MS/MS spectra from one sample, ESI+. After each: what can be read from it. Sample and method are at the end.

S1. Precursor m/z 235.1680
235.1683=9999 <C15H23O2+ (precursor)>
233.1528=3252
99.0439=2236 <C5H7O2+>
105.0694=1758 <C8H9+>
173.1317=1531 <C13H17+>
131.0847=1318 <C10H11+>
81.0698=1025 <C6H9+>
107.0856=964 <C8H11+>
119.0851=929 <C9H11+>
93.0697=757 <C7H9+>
145.1008=682 <C11H13+>
147.1158=640 <C11H15+>
121.1009=604
133.1008=586 <C10H13+>
C15H23O2+; most likely C15H22O2 as [M+H]+. No structure assigned. Eluted at 11.7 min.

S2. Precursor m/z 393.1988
188.0520=9999 <C11H10NS+>
393.1986=8549 <C24H29N2OS+ (precursor)>
91.0542=4714 <C7H7+>
205.0786=2248 <C11H13N2S+>
105.0695=1282 <C8H9+>
189.0555=1160
120.0811=416 <C8H10N+>
190.0494=387
92.0574=342
161.1318=306
119.0849=304
173.0286=299
206.0817=290
115.0316=278
Best ion formula, uncertain: C24H29N2OS+. Eluted at 10.3 min.

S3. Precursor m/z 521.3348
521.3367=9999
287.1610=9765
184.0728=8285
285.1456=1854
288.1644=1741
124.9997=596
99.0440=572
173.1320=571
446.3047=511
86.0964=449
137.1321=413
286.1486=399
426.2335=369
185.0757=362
Small ions: 173.1320 C13H17+, 99.0440 C5H7O2+. No formula scored well. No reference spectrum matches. Eluted at 10.0 min.

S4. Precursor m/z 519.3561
519.3563=9999 <C33H47N2O3+ (precursor)>
443.3405=4340 <C31H43N2+>
444.3439=1537
307.2158=881 <C21H27N2+>
487.3305=694 <C32H43N2O2+>
184.0723=444
446.3042=407 <C30H40NO2+>
308.2200=281
104.1065=234 <C5H14NO+>
488.3331=232
445.3473=228
516.3280=198
173.1317=185 <C13H17+>
517.3365=178
Best ion formula, uncertain: C33H47N2O3+. Eluted at 11.9 min.

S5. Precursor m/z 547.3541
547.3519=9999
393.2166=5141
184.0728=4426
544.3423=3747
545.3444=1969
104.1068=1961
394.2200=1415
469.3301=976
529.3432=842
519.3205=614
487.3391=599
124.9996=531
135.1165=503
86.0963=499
Neutral losses: H2O to 529.3432. Small ions: 104.1068 C5H14NO+, 86.0963 C5H12N+. No formula scored well. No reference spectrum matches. Eluted at 9.5 min.

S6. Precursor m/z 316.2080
316.2081=9999 <C20H30NS+ (precursor)>
138.0366=2311 <C7H8NS+>
232.1145=2156 <C14H18NS+>
107.0852=1252 <C8H11+>
124.0209=1166 <C6H6NS+>
166.0678=716 <C9H12NS+>
125.0284=650 <C6H7NS+•>
126.0362=616 <C6H8NS+>
121.1008=532
81.0698=451 <C6H9+>
95.0854=435 <C7H11+>
192.0834=424 <C11H14NS+>
93.0696=423 <C7H9+>
191.1785=377 <C14H23+>
Best ion formula, uncertain: C20H30NS+. Eluted at 12.1 min.

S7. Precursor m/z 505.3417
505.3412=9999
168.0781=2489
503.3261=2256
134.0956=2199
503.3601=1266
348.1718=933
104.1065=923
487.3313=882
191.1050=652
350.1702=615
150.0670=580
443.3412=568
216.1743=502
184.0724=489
Neutral losses: H2O to 487.3313. Ranked ion formulas (unconfirmed): C32H45N2O3+ (score 0.86, explains 69%). The first would be C32H44N2O3 as [M+H]+. If C32H45N2O3+: fragments: 487.3313 C32H43N2O2+, 443.3412 C31H43N2+, 216.1743 C15H22N+, 134.0956 C9H12N+, 104.1065 C5H14NO+. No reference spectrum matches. Eluted at 11.6 min.

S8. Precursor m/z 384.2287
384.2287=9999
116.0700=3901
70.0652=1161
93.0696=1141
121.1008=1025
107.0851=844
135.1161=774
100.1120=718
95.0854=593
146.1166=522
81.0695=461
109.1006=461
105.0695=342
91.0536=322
Small ions: 116.0700 C5H10NO2+, 109.1006 C8H13+, 107.0851 C8H11+, 105.0695 C8H9+, 100.1120 C6H14N+, 95.0854 C7H11+, 93.0696 C7H9+, 91.0536 C7H7+, 81.0695 C6H9+, 70.0652 C4H8N+. Ranked ion formulas (unconfirmed): C20H35NO4P+ (score 0.44, explains 93%). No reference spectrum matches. Eluted at 11.5 min.

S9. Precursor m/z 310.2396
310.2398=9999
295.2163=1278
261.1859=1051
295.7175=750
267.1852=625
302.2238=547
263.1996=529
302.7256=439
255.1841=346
Probably not a sample metabolite as such: calcium adduct ion, CaC15H34N4+. Eluted at 9.6 min.

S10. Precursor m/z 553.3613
535.3516=9999 <C33H47N2O4+>
536.3553=3437
457.3198=1937 <C31H41N2O+>
503.3254=1293 <C32H43N2O3+>
173.1317=609 <C13H17+>
485.3164=595 <C32H41N2O2+>
288.1592=587 <C17H22NO3+>
537.3580=571
161.1316=489 <C12H17+>
458.3246=478
489.3481=476 <C32H45N2O2+>
551.3474=453
534.2829=421
159.1158=406 <C12H15+>
C33H49N2O5+; most likely C33H48N2O5 as [M+H]+. No structure assigned. Eluted at 11.7 min.

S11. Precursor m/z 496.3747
496.3746=9999 <C25H55NO6P+ (precursor)>
313.2728=9604 <C19H37O3+>
104.1066=8114 <C5H14NO+>
331.2834=5253
239.2358=5205 <C16H31O+>
184.0724=3440 <C5H15NO4P+>
314.2761=3069
124.9990=1985 <C2H6O4P+>
332.2869=1930
95.0853=1837 <C7H11+>
240.2390=1677
109.1006=1335 <C8H13+>
86.0965=1313 <C5H12N+>
494.3286=981
A weak lead: LPC O-17:0, C25H54NO6P, [M+H]+. Eluted at 11.4 min.

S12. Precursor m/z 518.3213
518.3215=9999 <C24H50NNaO7P+ (precursor)>
285.1458=9242 <C11H26O6P+>
104.1070=5395 <C5H14NO+>
459.2483=2313 <C21H41NaO7P+>
286.1499=1438
146.9811=1344 <C2H5NaO4P+>
313.2734=1210 <C19H37O3+>
287.1610=1128 <C11H28O6P+>
515.3214=1007
86.0965=783 <C5H12N+>
446.3056=574
516.3260=551
173.1322=489 <C13H17+>
460.2510=446
A weak lead: LPC 16:0, C24H50NO7P, [M+Na]+. Eluted at 9.9 min.

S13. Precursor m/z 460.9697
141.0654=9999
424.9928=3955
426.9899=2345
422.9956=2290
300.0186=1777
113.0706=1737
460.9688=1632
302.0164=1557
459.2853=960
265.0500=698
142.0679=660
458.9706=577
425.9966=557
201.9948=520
Neutral losses: HCl to 424.9928. Small ions: 141.0654 C6H9N2O2+, 113.0706 C5H9N2O+. No formula scored well. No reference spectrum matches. Eluted at 10.3 min.

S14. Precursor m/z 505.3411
505.3415=9999 <C32H45N2O3+ (precursor)>
443.3412=2221 <C31H43N2+>
444.3446=763
307.2159=471 <C21H27N2+>
487.3309=320 <C32H43N2O2+>
161.1321=246 <C12H17+>
299.1748=185 <C18H23N2O2+>
290.1744=168 <C17H24NO3+>
308.2209=144
184.0727=130
445.3479=119
244.1687=114 <C16H22NO+>
488.3341=109
173.1319=107 <C13H17+>
Best ion formula, uncertain: C32H45N2O3+. Eluted at 11.1 min.

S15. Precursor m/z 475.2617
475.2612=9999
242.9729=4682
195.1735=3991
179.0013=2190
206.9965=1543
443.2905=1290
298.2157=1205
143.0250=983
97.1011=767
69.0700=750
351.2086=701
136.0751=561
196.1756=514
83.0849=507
Small ions: 97.1011 C7H13+, 83.0849 C6H11+, 69.0700 C5H9+. No formula scored well. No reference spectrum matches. Eluted at 12.1 min.

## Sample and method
Sample origin: Dysidea (sponge)
Study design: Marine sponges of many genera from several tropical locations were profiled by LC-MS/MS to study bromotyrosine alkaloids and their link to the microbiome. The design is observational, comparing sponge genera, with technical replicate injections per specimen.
Extract: dichloromethane-methanol (1:1)
Method: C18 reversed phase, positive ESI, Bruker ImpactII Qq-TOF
Setting: Solomon Islands
Material: frozen sponge tissue
Dataset: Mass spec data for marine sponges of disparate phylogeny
Keywords: Marine sponge, Natural products
MassIVE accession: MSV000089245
